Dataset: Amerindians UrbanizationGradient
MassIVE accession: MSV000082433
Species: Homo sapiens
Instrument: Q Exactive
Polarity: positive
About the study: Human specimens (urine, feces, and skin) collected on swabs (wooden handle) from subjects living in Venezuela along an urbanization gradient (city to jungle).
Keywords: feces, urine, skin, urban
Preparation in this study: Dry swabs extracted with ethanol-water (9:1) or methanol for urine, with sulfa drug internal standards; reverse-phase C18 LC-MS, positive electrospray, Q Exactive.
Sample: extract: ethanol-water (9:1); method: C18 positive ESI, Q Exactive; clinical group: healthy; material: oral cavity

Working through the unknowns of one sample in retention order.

dict(Spectrum="F1", Z="1+", Precursor=279.0844, RetentionTimeS=83, mz_values=[279.084, 261.065, 251.020, 233.081, 215.059, 207.138, 203.059, 149.024, 109.101, 99.044, 98.975, 95.086, 81.070, 57.070], intensity_values=[100, 8, 14, 8, 9, 19, 8, 94, 13, 8, 8, 8, 19, 15], annotation=["precursor", "", "", "", "", "", "", "C8H5O3+ loss of C4H11NaO3", "C8H13+ loss of C4H3NaO6", "C5H7O2+ loss of C7H9NaO4", "", "C7H11+ loss of C5H5NaO6", "C6H9+ loss of C6H7NaO6", "C4H9+"])
Tentative composition C12H16NaO6+. (p = 0.59)

dict(Spectrum="F2", Z="1+", Precursor=361.1143, RetentionTimeS=108, mz_values=[325.092, 219.123, 208.097, 201.043, 185.081, 181.050, 167.070, 155.070, 153.055, 131.070, 89.060, 88.048, 87.044, 85.029], intensity_values=[4, 4, 4, 4, 14, 100, 4, 4, 4, 13, 9, 4, 56, 4], annotation=["C15H17O8+ loss of 2 H2O", "", "", "", "C9H13O4+ loss of C6H8O6", "C9H9O4+ loss of C6H12O6", "", "", "", "C6H11O3+", "C4H9O2+", "", "C4H7O2+", ""])
Tentatively COc1cc(C(=O)OCC2OC(O)C(O)C(O)C2O)cc(OC)c1O or a related isomer (C15H20O10, [M+H]+). (p = 0.52).
Chance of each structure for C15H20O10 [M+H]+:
0.32 COc1cc(C(=O)OCC2OC(O)C(O)C(O)C2O)cc(OC)c1O
0.68 other

dict(Spectrum="F3", Z="1+", Precursor=149.0959, RetentionTimeS=119, mz_values=[149.096, 131.086, 122.019, 121.101, 121.065, 107.086, 105.070, 99.003, 93.070, 91.054, 79.054, 73.065, 69.034, 56.965], intensity_values=[100, 19, 31, 24, 13, 23, 14, 9, 18, 15, 6, 5, 5, 10], annotation=["precursor", "C10H11+ loss of H2O", "", "", "C8H9O+ loss of C2H4", "C8H11+ loss of C2H2O", "C8H9+ loss of C2H4O", "", "C7H9+ loss of C3H4O", "C7H7+ loss of C3H6O", "C6H7+ loss of C4H6O", "C4H9O+ loss of C6H4", "C4H5O+ loss of C6H8", ""])
Composition C10H13O+; not identified further. (p = 1.00)

dict(Spectrum="F4", Z="1+", Precursor=361.1287, RetentionTimeS=208, mz_values=[343.082, 333.134, 329.102, 307.189, 289.180, 207.066, 179.070, 167.071, 125.096, 123.081, 107.086, 99.044, 95.086, 81.070], intensity_values=[29, 35, 100, 29, 26, 24, 55, 25, 20, 21, 23, 26, 22, 25], annotation=["", "C18H21O6+ loss of CO", "C18H17O6+ loss of CH4O", "", "", "C11H11O4+ loss of C8H10O3", "C10H11O3+ loss of C9H10O4", "C9H11O3+ loss of C10H10O4", "", "C8H11O+", "C8H11+", "C5H7O2+", "C7H11+", "C6H9+"])
Tentative composition C19H21O7+. (p = 0.57)

dict(Spectrum="F5", Z="1+", Precursor=199.1329, RetentionTimeS=242, mz_values=[181.122, 163.112, 158.154, 135.117, 128.951, 125.060, 111.044, 109.101, 107.086, 97.991, 88.023, 79.018, 74.097, 56.965], intensity_values=[45, 30, 49, 29, 28, 26, 100, 42, 29, 36, 47, 70, 36, 29], annotation=["C11H17O2+ loss of H2O", "C11H15O+ loss of 2 H2O", "", "C10H15+ loss of CH2O2 + H2O", "", "C7H9O2+ loss of C4H10O", "C6H7O2+ loss of C5H12O", "C8H13+ loss of C3H6O3", "C8H11+ loss of C3H8O3", "", "", "C5H3O+ loss of C6H16O2", "", ""])
Likely formula C11H18O3 ([M+H]+, ion C11H19O3+). (p = 0.88)

dict(Spectrum="F6", Z="1+", Precursor=563.3777, RetentionTimeS=249, mz_values=[563.376, 227.128, 213.113, 199.097, 149.097, 125.096, 123.081, 109.065, 107.086, 99.044, 93.070, 83.049, 81.070, 59.050], intensity_values=[100, 9, 4, 5, 5, 11, 5, 7, 5, 9, 5, 7, 5, 15], annotation=["precursor", "C12H19O4+", "C11H17O4+", "C10H15O4+", "C10H13O+", "", "C8H11O+", "C7H9O+", "C8H11+", "C5H7O2+", "C7H9+", "C5H7O+", "C6H9+", "C3H7O+"])
[M+Na]+ of C27H56O10, probably PPG (9), CC(O)COC(C)COC(C)COC(C)COC(C)COC(C)COC(C)COC(C)COC(C)CO. Another ion of the same compound would help confirm this. (p = 0.81)

dict(Spectrum="F7", Z="1+", Precursor=362.3268, RetentionTimeS=271, mz_values=[362.327, 344.316, 301.293, 300.289, 257.267, 256.264, 212.238, 146.118, 132.102, 102.091, 88.076, 71.086, 70.066, 57.070], intensity_values=[100, 2, 3, 39, 1, 22, 2, 5, 4, 3, 4, 1, 4, 2], annotation=["precursor", "C20H42NO3+ loss of H2O", "", "C18H38NO2+ loss of C2H6O2", "", "C16H34NO+ loss of C4H10O3", "", "C7H16NO2+", "C6H14NO2+", "C5H12NO+", "C4H10NO+", "", "C4H8N+", "C4H9+"])
Tentatively CCCCCCCCCCCCN(CCOCCO)CCOCCO or a related isomer (C20H43NO4, [M+H]+). (p = 0.56).
Chance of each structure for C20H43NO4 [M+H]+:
0.56 CCCCCCCCCCCCN(CCOCCO)CCOCCO
0.44 other

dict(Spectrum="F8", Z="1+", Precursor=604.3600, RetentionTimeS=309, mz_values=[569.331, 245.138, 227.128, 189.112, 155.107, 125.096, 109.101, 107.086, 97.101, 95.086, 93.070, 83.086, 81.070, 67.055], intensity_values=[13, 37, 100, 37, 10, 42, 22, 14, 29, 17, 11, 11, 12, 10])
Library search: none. Ranked ion formulas (unconfirmed): C30H55NO9P+, score 0.30; C32H50N3O8+, score 0.08. By mass alone: 109.101 C8H13+, 107.086 C8H11+, 97.101 C7H13+, 95.086 C7H11+, 93.070 C7H9+, 83.086 C6H11+, 81.070 C6H9+, 67.055 C5H7+.

dict(Spectrum="F9", Z="1+", Precursor=683.4312, RetentionTimeS=322, mz_values=[683.435, 177.112, 133.086, 125.096, 107.086, 97.101, 95.086, 89.060, 87.044, 85.101, 83.086, 81.070, 71.086, 57.070], intensity_values=[100, 5, 20, 6, 5, 8, 6, 42, 9, 10, 5, 6, 13, 13], annotation=["precursor", "C8H17O4+", "C6H13O3+", "", "C8H11+", "C7H13+", "C7H11+", "C4H9O2+", "C4H7O2+", "C6H13+", "C6H11+", "C6H9+", "C5H11+", "C4H9+"])
Tentative composition C35H64NaO11+. Another ion of the same compound would help confirm this. (p = 0.53)

dict(Spectrum="F10", Z="1+", Precursor=994.7300, RetentionTimeS=341, mz_values=[447.347, 285.279, 177.112, 133.086, 117.091, 103.075, 89.060, 87.081, 87.044, 85.101, 71.086, 69.070, 59.050, 57.070], intensity_values=[8, 6, 16, 55, 6, 18, 100, 7, 21, 43, 65, 8, 23, 65], annotation=["C28H47O4+", "C18H37O2+", "C8H17O4+", "C6H13O3+", "C6H13O2+", "C5H11O2+", "C4H9O2+", "C5H11O+", "C4H7O2+", "C6H13+", "C5H11+", "C5H9+", "C3H7O+", "C4H9+"])
Likely formula C49H100O18 ([M+NH4]+, ion C49H104NO18+). (p = 0.75).
Chance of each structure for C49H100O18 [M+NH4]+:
0.44 CCCCCCCCCCCCCCCOCCOCCOCCOCCOCCOCCOCCOCCOCCOCCOCCOCCOCCOCCOCCOCCOCCO
0.56 other

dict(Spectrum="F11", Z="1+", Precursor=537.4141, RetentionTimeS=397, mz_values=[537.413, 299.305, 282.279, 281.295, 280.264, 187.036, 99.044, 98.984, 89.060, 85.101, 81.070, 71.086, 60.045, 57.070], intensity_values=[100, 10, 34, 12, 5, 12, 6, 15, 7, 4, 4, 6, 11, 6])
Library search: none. No confident formula. By mass alone: 89.060 C4H9O2+, 85.101 C6H13+, 81.070 C6H9+, 71.086 C5H11+, 60.045 C2H6NO+, 57.070 C4H9+. Often a marker: 89.060 (polyethylene glycol unit); isomers are possible.

dict(Spectrum="F12", Z="1+", Precursor=868.6700, RetentionTimeS=405, mz_values=[283.263, 256.235, 255.232, 228.205, 227.201, 199.170, 109.102, 95.086, 89.060, 87.044, 81.070, 71.086, 59.050, 57.070], intensity_values=[14, 5, 92, 4, 100, 16, 4, 8, 5, 25, 6, 5, 14, 6], annotation=["C18H35O2+", "", "C16H31O2+", "", "C14H27O2+", "C12H23O2+", "C8H13+", "C7H11+", "", "C4H7O2+", "C6H9+", "C5H11+", "C3H7O+", "C4H9+"])
Likely formula C46H90O13 ([M+NH4]+, ion C46H94NO13+). (p = 0.89).
Chance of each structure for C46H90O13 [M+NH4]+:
0.22 CCCCCCCCCCCCCC(=O)OCCOCCOCCOCCOCCOCCOCCOCCOCCOCCOC(=O)CCCCCCCCCCC (in silico)
0.78 other

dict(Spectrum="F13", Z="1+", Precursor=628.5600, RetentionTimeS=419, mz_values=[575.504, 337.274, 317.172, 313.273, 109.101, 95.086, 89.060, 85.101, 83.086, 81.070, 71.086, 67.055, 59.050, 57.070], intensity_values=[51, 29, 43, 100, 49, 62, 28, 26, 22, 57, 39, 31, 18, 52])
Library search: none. No confident formula. By mass alone: 109.101 C8H13+, 95.086 C7H11+, 89.060 C4H9O2+, 85.101 C6H13+, 83.086 C6H11+, 81.070 C6H9+, 71.086 C5H11+, 67.055 C5H7+, 59.050 C3H7O+, 57.070 C4H9+. Often a marker: 89.060 (polyethylene glycol unit); isomers are possible.

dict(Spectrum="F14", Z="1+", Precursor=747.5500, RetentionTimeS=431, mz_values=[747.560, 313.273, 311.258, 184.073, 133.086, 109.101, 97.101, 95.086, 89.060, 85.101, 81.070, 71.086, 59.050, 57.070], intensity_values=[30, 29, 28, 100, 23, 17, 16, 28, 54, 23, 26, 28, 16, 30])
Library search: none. No confident formula. By mass alone: 109.101 C8H13+, 97.101 C7H13+, 95.086 C7H11+, 89.060 C4H9O2+, 85.101 C6H13+, 81.070 C6H9+, 71.086 C5H11+, 59.050 C3H7O+, 57.070 C4H9+. Often a marker: 89.060 (polyethylene glycol unit); isomers are possible.

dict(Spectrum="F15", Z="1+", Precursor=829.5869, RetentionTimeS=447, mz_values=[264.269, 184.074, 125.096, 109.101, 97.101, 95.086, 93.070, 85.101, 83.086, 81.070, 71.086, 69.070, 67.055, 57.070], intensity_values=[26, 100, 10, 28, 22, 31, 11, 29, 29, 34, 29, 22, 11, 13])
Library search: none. No confident formula. By mass alone: 109.101 C8H13+, 97.101 C7H13+, 95.086 C7H11+, 93.070 C7H9+, 85.101 C6H13+, 83.086 C6H11+, 81.070 C6H9+, 71.086 C5H11+, 69.070 C5H9+, 67.055 C5H7+, 57.070 C4H9+.

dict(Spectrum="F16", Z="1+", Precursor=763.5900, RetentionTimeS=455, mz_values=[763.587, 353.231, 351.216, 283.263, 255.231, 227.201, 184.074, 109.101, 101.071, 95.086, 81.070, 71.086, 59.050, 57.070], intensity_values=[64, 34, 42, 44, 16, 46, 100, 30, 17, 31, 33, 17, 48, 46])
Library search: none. No confident formula. By mass alone: 109.101 C8H13+, 101.071 C4H9N2O+, 95.086 C7H11+, 81.070 C6H9+, 71.086 C5H11+, 59.050 C3H7O+, 57.070 C4H9+.
